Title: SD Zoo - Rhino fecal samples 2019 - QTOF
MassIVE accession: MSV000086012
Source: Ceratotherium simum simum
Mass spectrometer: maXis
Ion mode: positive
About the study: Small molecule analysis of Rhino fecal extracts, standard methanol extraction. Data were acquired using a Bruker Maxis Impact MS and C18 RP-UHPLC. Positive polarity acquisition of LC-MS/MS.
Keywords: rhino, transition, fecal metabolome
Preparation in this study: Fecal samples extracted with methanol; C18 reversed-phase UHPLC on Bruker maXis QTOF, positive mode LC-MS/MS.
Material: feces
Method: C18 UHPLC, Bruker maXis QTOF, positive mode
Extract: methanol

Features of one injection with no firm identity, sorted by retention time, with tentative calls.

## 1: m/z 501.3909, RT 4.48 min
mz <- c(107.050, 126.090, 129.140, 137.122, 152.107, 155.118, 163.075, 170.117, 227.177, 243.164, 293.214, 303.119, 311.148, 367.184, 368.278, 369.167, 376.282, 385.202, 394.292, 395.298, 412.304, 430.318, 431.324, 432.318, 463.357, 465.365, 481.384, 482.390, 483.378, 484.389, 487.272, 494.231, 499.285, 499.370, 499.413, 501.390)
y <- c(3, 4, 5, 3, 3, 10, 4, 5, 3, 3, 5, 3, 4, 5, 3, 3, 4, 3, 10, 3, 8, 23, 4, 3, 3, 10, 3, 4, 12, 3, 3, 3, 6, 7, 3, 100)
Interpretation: Precursor loses H2O to 483.378, HF to 481.384. Fragments with one fitting formula: 155.118 C8H15N2O+, 152.107 C9H14NO+, 107.050 C7H7O+. No formula scored well. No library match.

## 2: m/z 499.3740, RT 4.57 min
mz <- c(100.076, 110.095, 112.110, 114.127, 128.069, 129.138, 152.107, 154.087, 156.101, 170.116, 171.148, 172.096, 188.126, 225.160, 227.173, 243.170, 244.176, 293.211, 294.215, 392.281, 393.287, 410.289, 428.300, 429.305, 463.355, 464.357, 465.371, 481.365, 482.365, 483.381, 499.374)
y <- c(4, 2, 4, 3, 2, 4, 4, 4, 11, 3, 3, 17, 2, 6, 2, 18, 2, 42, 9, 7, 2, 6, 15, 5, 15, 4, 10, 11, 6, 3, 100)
ann <- c("C5H10NO+", "C7H12N+", "C7H14N+", "C7H16N+", "C6H10NO2+", "C7H17N2+", "C9H14NO+", "C8H12NO2+", "C8H14NO2+", "C9H16NO2+", "C9H19N2O+", "C8H14NO3+", "C9H18NO3+", "C12H21N2O2+", "C12H23N2O2+", "C12H23N2O3+", NA, "C18H29O3+", NA, NA, NA, "C23H40NO5+ (loss of C4H11NO)", "C23H42NO6+ (loss of C4H9N)", NA, NA, NA, NA, NA, NA, NA, "precursor")
Interpretation: Best ion formula, uncertain: C27H51N2O6+.

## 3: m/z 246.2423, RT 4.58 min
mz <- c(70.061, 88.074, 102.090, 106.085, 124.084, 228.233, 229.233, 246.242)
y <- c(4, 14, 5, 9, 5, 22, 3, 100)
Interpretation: The ion is C14H32NO2+. This scan alone may not settle the call.

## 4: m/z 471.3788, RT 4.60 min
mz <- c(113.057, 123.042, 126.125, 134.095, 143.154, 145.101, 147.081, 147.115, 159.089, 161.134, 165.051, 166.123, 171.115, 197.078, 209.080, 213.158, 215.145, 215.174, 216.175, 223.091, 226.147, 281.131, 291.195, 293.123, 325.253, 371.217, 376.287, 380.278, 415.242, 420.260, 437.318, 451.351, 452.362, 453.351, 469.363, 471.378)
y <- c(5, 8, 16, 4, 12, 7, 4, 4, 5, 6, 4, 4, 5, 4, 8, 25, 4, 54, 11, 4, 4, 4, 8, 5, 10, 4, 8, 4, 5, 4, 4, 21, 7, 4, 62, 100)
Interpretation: Tentative formulas, best first: C26H51N2O5+ (score 0.51, explains 68%). Assuming C26H51N2O5+: assigned ions: 325.253 C23H33O+, 215.174 C11H23N2O2+, 213.158 C11H21N2O2+, 209.080 C11H13O4+, 197.078 C10H13O4+, 171.115 C13H15+, 166.123 C10H16NO+, 147.115 C11H15+, 145.101 C11H13+, 143.154 C8H19N2+, 134.095 C9H12N+. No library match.

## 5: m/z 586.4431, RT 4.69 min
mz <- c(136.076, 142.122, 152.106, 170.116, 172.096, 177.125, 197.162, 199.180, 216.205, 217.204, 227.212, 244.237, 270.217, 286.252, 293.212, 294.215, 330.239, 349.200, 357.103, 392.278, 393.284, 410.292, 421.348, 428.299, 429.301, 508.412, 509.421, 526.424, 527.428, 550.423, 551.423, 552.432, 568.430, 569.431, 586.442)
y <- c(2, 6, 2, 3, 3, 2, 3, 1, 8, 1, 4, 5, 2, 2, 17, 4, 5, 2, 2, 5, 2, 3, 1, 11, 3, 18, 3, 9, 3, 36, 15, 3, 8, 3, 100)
ann <- c("C8H10NO+", "C8H16NO+", "C9H14NO+", "C9H16NO2+", "C8H14NO3+", NA, "C11H21N2O+", "C11H23N2O+", "C11H26N3O+", NA, "C13H27N2O+", "C13H30N3O+", "C14H28N3O2+", "C20H32N+", NA, NA, NA, NA, NA, NA, NA, NA, "C23H49O6+", "C23H42NO6+", NA, NA, NA, NA, NA, NA, NA, NA, "C31H58N3O6+ (loss of H2O)", NA, "precursor")
Interpretation: Best ion formula, uncertain: C31H60N3O7+.

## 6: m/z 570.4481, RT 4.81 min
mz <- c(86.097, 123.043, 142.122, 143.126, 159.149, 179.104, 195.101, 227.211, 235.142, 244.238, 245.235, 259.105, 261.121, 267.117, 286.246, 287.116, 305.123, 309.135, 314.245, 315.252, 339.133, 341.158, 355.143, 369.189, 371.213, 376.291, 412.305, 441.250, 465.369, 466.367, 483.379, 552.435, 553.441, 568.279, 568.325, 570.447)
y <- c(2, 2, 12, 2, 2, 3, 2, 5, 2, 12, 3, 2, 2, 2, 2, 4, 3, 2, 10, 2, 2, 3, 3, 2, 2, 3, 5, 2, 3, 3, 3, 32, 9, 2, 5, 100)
ann <- c("C5H12N+", NA, "C8H16NO+", NA, "C8H19N2O+", NA, "C11H15O3+", "C13H27N2O+", "C13H19N2O2+", NA, NA, "C14H15N2O3+", "C14H17N2O3+", NA, "C15H32N3O2+", NA, NA, NA, NA, "C18H35O4+", NA, NA, NA, NA, "C18H31N2O6+", NA, "C23H42NO5+", NA, NA, NA, NA, "C31H58N3O5+ (loss of H2O)", NA, NA, NA, "precursor")
Interpretation: Best ion formula, uncertain: C31H60N3O6+.

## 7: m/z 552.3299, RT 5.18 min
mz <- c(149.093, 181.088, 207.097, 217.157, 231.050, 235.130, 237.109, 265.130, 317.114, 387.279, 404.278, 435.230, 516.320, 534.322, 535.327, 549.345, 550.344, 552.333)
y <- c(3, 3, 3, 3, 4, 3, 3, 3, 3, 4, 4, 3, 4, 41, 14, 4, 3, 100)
ann <- c(NA, NA, NA, "C15H21O+", NA, "C14H19O3+", "C13H17O4+", NA, NA, NA, "C24H38NO4+", "C31H31O2+", NA, "C33H44NO5+ (loss of H2O)", NA, NA, NA, "precursor")
Interpretation: Best ion formula, uncertain: C33H46NO6+. This scan alone may not settle the call.

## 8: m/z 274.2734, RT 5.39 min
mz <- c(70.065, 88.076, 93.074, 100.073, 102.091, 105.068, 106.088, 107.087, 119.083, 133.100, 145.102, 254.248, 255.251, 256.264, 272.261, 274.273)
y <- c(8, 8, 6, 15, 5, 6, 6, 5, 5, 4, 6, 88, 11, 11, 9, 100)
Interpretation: The ion is C16H36NO2+.

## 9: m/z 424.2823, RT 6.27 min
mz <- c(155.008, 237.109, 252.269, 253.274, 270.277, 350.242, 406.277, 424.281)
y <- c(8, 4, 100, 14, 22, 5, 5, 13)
ann <- c("C3H8O5P+", NA, "C17H34N+", NA, "C17H36NO+", "C17H37NO4P+ (loss of C3H6O2)", NA, "precursor")
Interpretation: Probably LPE O-15:1, C20H42NO6P, as [M+H]+.

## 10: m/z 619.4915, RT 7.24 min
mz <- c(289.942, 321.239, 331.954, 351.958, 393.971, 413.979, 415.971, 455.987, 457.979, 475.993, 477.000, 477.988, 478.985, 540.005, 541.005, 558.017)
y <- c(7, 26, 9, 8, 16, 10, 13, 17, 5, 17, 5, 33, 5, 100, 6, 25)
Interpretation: The ion is C36H68NaO6+. This scan alone may not settle the call. Some main peaks are unassigned, so the spectrum may be mixed.

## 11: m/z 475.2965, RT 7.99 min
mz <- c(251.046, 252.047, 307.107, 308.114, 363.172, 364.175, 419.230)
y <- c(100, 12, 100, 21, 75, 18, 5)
ann <- c(NA, NA, "C16H20O4P+", NA, "C20H28O4P+", NA, "C24H36O4P+ (loss of C4H8)")
Interpretation: C28H44O4P+; most likely C28H43O4P as [M+H]+. No structure assigned. Class: Organic phosphoric acids and derivatives.
Structure candidates for C28H43O4P [M+H]+, most likely first: bis(2,4-ditert-butylphenyl) hydrogen phosphate, CC(C)(C)c1ccc(OP(=O)(O)Oc2ccc(C(C)(C)C)cc2C(C)(C)C)c(C(C)(C)C)c1 (30%) | bis(2,6-ditert-butylphenyl) hydrogen phosphate, CC(C)(C)c1cccc(C(C)(C)C)c1OP(=O)(O)Oc1c(C(C)(C)C)cccc1C(C)(C)C (7%) | CC(C)(C)CC(C)(C)c1ccc(OP(=O)(O)Oc2ccc(C(C)(C)CC(C)(C)C)cc2)cc1 (4%) | bis(3,5-ditert-butylphenyl) hydrogen phosphate, CC(C)(C)c1cc(OP(=O)(O)Oc2cc(C(C)(C)C)cc(C(C)(C)C)c2)cc(C(C)(C)C)c1 (3%) | something else (56%)

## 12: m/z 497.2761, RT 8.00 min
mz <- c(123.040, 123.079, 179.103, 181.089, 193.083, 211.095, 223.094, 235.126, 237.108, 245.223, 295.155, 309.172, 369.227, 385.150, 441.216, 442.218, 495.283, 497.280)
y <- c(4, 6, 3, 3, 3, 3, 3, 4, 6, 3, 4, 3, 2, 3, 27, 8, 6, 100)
ann <- c(NA, "C8H11O+", "C6H15N2O4+", "C7H17O3S+", NA, NA, NA, NA, NA, "C18H29+", NA, NA, NA, "C16H25N4O5S+", "C20H33N4O5S+ (loss of C4H8)", NA, NA, "precursor")
Interpretation: [M+H]+ of C24H40N4O5S; best candidate, uncertain: Cc1c(C)c(S(=O)(=O)NC(N)=NCCCC(N)C(=O)OC(C)(C)C)c(C)c2c1OC(C)(C)CC2. This scan alone may not settle the call.
Structure candidates for C24H40N4O5S [M+H]+, most likely first: Cc1c(C)c(S(=O)(=O)NC(N)=NCCCC(N)C(=O)OC(C)(C)C)c(C)c2c1OC(C)(C)CC2 (52%) | something else (48%)

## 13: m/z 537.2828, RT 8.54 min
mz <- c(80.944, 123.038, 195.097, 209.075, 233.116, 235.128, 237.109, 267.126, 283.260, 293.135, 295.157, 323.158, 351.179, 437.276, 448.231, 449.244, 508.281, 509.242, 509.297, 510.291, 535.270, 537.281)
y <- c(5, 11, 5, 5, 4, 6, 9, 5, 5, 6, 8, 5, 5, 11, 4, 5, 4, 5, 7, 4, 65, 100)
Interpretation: Best ion formula, uncertain: C33H37N4O3+. This scan alone may not settle the call.

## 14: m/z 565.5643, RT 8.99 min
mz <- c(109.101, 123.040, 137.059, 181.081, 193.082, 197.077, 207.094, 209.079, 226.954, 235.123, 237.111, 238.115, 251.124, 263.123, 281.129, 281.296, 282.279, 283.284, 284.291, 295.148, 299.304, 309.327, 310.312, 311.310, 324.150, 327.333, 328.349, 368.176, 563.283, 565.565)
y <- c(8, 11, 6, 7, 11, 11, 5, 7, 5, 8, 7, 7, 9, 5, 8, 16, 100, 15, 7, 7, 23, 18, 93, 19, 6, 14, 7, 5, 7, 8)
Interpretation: [M+H]+ of C36H72N2O2; probably N-[2-(hexadecanoylamino)ethyl]octadecanamide, CCCCCCCCCCCCCCCCCC(=O)NCCNC(=O)CCCCCCCCCCCCCCC or a near isomer.

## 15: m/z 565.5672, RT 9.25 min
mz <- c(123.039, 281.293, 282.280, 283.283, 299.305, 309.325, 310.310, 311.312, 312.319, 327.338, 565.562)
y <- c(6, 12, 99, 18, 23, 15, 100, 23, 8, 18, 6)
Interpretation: The ion is C36H73N2O2+. This scan alone may not settle the call.

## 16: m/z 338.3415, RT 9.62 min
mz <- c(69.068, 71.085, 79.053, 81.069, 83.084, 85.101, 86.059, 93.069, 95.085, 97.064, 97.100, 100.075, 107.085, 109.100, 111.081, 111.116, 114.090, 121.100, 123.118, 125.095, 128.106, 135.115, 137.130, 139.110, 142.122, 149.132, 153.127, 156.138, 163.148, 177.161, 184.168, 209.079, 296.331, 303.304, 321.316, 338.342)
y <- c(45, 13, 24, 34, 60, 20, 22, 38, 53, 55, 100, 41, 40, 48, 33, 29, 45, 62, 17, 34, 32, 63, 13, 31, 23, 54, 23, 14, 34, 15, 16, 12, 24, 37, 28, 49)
ann <- c("C5H9+", "C5H11+", "C6H7+", "C6H9+", "C6H11+", "C6H13+", "C4H8NO+", "C7H9+", "C7H11+", "C6H9O+", "C7H13+", "C5H10NO+", "C8H11+", "C8H13+", "C7H11O+", "C8H15+", "C6H12NO+", "C9H13+", NA, "C8H13O+", "C7H14NO+", "C10H15+", NA, "C9H15O+", "C8H16NO+", "C11H17+", "C10H17O+", "C9H18NO+", "C12H19+", NA, "C11H22NO+", NA, "C20H42N+ (loss of C2H2O)", "C22H39+ (loss of H2O + NH3)", NA, "precursor")
Interpretation: C22H44NO+; most likely C22H43NO as [M+H]+. No structure assigned. Class: Fatty Acyls.
